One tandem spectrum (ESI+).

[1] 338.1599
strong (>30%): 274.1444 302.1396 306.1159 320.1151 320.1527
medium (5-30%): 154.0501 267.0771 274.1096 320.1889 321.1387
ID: Neutral losses: 2 H2O to 302.1396, CH2O2 + H2O to 274.1444. By mass alone: 154.0501 C7H8NO3+. RT 3.7 min.

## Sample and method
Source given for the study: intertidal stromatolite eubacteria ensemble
Instrument: Q Exactive
Study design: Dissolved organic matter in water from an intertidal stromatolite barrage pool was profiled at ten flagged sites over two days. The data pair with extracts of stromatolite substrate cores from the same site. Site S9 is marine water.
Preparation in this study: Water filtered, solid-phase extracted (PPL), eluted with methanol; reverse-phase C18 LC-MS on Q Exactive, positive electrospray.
Material: pool water (dissolved organic matter)
Extract: methanol (100%)
Setting: stromatolite barrage pool
Method: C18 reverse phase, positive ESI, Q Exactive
Site: S2
Project: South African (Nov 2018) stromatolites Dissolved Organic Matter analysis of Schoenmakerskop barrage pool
